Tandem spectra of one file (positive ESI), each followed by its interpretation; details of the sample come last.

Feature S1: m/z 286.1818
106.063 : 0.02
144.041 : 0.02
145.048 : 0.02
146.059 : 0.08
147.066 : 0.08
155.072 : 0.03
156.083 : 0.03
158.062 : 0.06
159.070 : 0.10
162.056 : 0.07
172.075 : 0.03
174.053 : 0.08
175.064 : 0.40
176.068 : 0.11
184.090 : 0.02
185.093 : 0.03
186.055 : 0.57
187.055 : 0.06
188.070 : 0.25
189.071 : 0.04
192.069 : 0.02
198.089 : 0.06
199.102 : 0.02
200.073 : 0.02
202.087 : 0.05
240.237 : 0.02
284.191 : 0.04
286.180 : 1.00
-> Likely calcium adduct ion: CaC15H29NNa+. tR 428 s.

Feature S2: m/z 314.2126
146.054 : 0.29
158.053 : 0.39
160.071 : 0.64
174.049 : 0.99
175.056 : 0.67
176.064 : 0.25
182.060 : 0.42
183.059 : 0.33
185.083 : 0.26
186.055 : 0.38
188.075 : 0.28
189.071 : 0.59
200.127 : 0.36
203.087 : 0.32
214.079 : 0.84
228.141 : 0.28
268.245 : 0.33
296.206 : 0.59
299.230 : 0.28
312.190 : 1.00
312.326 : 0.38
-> Tentative composition C20H28NO2+. A better scan would help confirm this. tR 451 s.

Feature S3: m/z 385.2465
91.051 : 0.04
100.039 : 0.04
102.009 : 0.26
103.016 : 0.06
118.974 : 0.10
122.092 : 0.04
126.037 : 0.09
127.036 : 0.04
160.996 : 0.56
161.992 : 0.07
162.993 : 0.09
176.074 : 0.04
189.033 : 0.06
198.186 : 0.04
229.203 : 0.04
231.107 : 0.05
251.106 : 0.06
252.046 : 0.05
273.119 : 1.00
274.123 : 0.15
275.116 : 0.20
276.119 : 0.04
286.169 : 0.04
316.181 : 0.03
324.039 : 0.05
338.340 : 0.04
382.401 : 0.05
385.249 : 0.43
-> C19H37N4S2+; most likely C19H36N4S2 as [M+H]+. No structure assigned. tR 442 s.
Structure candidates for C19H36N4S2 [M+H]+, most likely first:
- 15% 6-(dioctylamino)-1H-1,3,5-triazine-2,4-dithione, CCCCCCCCN(CCCCCCCC)c1nc(=S)[nH]c(=S)[nH]1
- 15% 4,6-bis(octylsulfanyl)-1,3,5-triazin-2-amine, CCCCCCCCSc1nc(N)nc(SCCCCCCCC)n1
- 8% 6-[bis(2-ethylhexyl)amino]-1H-1,3,5-triazine-2,4-dithione, CCCCC(CC)CN(CC(CC)CCCC)c1nc(=S)[nH]c(=S)[nH]1
- 5% CCCCC(CC)CSc1nc(N)nc(SCC(CC)CCCC)n1 (in silico)
- 3% 6-[di(octan-3-yl)amino]-1H-1,3,5-triazine-2,4-dithione, CCCCCC(CC)N(c1nc(=S)[nH]c(=S)[nH]1)C(CC)CCCCC
- 54% not listed
Peak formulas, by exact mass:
- m/z 118.974 C2H3N2S2+
- m/z 126.037 C6H8NS+
- m/z 273.119 C11H21N4S2+
- m/z 286.169 C15H28NS2+ (C4H9N3 lost)
- m/z 385.249 precursor

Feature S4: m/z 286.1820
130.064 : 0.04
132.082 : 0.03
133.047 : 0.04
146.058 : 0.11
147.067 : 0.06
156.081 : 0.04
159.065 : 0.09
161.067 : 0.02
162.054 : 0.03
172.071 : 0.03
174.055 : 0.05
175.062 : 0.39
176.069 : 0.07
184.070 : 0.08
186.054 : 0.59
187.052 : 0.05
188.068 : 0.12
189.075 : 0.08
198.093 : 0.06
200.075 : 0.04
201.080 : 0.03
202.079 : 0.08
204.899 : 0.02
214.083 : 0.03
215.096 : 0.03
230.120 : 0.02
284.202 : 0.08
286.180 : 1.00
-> Likely calcium adduct ion: CaC15H29NNa+. tR 438 s.

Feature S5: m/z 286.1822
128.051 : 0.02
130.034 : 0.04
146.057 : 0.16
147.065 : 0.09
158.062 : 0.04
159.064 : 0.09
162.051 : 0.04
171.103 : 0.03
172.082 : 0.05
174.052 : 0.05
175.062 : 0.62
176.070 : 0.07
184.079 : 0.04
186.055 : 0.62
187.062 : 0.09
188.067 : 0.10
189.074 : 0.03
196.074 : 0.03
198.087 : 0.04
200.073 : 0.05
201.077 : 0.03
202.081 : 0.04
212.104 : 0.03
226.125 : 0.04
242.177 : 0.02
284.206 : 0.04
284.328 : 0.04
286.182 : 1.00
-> Likely calcium adduct ion: CaC15H29NNa+. tR 434 s.

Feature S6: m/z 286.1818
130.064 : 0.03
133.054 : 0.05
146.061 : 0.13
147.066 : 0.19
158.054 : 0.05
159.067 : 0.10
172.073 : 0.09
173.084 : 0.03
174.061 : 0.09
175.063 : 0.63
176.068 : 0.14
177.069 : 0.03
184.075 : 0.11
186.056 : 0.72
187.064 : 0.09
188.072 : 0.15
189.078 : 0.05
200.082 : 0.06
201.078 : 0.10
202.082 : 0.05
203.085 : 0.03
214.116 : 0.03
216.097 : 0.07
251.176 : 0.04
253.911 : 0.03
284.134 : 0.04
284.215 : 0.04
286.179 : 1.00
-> Likely calcium adduct ion: CaC15H29NNa+. tR 446 s.

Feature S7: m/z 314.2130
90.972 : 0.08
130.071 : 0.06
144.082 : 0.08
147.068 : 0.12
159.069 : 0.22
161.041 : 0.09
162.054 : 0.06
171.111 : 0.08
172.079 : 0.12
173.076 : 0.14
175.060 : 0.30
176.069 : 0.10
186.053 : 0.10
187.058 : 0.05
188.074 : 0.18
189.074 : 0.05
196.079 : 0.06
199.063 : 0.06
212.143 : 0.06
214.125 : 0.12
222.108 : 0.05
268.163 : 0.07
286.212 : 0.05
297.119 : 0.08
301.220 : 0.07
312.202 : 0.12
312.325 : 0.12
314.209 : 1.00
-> Tentative composition C20H28NO2+. tR 437 s.

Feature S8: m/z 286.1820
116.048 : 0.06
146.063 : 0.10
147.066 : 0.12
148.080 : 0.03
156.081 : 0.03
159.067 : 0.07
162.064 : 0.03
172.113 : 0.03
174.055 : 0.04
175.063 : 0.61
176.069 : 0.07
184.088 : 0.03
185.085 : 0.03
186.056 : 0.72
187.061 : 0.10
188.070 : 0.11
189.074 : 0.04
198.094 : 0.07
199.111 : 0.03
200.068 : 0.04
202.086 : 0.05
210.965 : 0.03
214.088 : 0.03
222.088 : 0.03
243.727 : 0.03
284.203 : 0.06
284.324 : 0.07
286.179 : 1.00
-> C18H24NO2+; most likely C18H23NO2 as [M+H]+. No structure assigned. tR 444 s.
Structure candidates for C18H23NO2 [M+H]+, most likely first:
- 31% 1-hydroxy-2-(non-1-en-1-yl)quinolin-4-one, CCCCCCCC=Cc1cc(=O)c2ccccc2n1O
- 5% 1-hydroxy-2-[(E)-non-2-enyl]quinolin-4-one, CCCCCCC=CCc1cc(=O)c2ccccc2n1O
- 64% not listed
Peak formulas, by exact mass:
- m/z 116.048 C8H6N+
- m/z 172.113 C12H14N+
- m/z 174.055 C10H8NO2+
- m/z 186.056 C11H8NO2+
- m/z 188.070 C11H10NO2+ (C7H14 lost)
- m/z 199.111 C14H15O+ (C4H9NO lost)
- m/z 202.086 C12H12NO2+ (C6H12 lost)
- m/z 214.088 C13H12NO2+ (C5H12 lost)
- m/z 286.179 precursor

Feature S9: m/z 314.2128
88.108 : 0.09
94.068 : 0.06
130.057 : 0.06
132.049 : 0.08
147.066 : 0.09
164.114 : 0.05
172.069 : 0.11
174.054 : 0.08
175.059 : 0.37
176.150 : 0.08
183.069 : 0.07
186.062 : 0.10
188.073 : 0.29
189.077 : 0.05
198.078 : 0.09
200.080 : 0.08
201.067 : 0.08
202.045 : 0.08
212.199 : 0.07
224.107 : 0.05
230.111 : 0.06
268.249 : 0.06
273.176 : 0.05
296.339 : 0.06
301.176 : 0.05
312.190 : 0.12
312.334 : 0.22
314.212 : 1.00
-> Tentative composition C20H28NO2+. A better scan would help confirm this. Much of the strong signal is not assigned to this ion. tR 440 s.

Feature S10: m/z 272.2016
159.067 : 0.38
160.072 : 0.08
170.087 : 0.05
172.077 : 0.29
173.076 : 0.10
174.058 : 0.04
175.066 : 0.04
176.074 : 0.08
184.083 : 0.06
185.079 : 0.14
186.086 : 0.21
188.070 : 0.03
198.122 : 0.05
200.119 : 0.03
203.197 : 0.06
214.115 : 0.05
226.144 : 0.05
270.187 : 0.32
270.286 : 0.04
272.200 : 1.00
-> Ion formula C18H26NO+; adduct and structure open. A better scan would help confirm this. tR 419 s.

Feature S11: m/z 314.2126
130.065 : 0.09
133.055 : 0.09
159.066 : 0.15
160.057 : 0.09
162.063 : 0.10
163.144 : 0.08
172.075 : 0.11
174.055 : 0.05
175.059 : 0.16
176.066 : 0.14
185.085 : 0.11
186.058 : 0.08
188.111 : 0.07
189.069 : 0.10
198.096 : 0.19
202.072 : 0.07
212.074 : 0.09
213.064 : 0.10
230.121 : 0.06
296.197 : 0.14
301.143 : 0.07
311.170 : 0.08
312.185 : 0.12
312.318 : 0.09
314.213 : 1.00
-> Tentative composition C20H28NO2+. A better scan would help confirm this. tR 431 s.

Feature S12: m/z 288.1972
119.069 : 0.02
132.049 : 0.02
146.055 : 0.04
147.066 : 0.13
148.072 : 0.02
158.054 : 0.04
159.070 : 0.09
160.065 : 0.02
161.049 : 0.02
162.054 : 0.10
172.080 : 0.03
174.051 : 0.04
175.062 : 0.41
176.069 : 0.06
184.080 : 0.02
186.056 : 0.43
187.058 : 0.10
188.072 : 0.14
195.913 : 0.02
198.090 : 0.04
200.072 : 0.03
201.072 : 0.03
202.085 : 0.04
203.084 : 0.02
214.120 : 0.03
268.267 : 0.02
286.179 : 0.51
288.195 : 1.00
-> Likely calcium adduct ion: CaC17H30N+. tR 415 s.

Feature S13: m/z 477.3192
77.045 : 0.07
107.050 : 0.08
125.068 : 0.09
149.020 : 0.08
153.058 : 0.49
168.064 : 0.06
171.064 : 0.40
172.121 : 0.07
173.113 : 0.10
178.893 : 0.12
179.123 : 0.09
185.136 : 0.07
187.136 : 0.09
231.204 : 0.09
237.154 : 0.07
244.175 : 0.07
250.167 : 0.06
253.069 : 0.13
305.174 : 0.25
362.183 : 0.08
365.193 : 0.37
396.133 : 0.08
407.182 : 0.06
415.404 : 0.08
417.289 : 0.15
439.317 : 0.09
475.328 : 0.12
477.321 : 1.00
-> Tentative composition C26H46NaO6+. A better scan would help confirm this. tR 426 s.

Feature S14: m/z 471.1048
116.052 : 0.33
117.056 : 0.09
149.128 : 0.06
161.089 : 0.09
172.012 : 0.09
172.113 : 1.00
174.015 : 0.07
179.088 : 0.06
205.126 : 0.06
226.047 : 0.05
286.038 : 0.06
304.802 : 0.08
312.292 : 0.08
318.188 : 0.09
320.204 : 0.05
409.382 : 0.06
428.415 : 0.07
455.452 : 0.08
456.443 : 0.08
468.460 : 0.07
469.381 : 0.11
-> Tentative composition C26H16N4NaO4+. This ion alone may not settle the call. tR 451 s.

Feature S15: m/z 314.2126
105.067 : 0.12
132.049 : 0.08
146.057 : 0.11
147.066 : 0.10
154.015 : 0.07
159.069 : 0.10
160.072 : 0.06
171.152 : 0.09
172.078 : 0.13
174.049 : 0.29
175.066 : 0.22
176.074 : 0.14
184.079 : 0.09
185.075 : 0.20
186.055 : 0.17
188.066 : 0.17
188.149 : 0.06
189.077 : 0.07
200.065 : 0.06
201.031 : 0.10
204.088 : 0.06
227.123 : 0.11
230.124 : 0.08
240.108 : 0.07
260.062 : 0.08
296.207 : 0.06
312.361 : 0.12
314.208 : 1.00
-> Tentative composition C20H28NO2+. A better scan would help confirm this. Much of the strong signal is not assigned to this ion. tR 426 s.

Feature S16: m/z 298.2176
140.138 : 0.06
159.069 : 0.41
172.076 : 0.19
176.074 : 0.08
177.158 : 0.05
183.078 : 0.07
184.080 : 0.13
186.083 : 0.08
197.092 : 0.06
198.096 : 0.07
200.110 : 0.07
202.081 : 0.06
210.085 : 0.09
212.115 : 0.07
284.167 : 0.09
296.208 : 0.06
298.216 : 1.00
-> Tentative composition C20H28NO+. tR 418 s.

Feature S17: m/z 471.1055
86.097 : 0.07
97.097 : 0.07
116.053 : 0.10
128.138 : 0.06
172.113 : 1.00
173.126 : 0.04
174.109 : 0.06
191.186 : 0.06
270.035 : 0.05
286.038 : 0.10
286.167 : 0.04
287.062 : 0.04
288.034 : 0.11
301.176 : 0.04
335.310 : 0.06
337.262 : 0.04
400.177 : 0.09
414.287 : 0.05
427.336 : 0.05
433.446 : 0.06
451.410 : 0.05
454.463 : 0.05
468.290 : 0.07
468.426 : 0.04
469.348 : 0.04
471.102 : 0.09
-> Tentative composition C26H16N4NaO4+. This ion alone may not settle the call. tR 437 s.

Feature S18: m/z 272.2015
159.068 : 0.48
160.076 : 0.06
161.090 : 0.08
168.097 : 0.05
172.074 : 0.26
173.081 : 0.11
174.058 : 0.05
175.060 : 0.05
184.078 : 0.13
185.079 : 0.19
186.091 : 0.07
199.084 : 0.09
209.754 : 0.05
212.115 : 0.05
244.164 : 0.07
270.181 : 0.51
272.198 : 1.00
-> Ion formula C18H26NO+; adduct and structure open. A better scan would help confirm this. tR 421 s.

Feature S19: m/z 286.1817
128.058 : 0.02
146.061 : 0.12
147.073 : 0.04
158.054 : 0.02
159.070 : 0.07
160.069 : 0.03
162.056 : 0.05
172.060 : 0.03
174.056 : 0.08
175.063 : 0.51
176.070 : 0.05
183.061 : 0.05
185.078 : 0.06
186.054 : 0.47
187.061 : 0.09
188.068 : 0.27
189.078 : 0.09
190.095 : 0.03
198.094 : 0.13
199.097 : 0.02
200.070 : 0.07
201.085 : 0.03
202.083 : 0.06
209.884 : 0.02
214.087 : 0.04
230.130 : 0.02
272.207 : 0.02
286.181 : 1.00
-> Likely calcium adduct ion: CaC15H29NNa+. tR 417 s.

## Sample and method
Organism or sample type: Pseudomonas aeruginosa
Acquired on: microTOF LC
Sample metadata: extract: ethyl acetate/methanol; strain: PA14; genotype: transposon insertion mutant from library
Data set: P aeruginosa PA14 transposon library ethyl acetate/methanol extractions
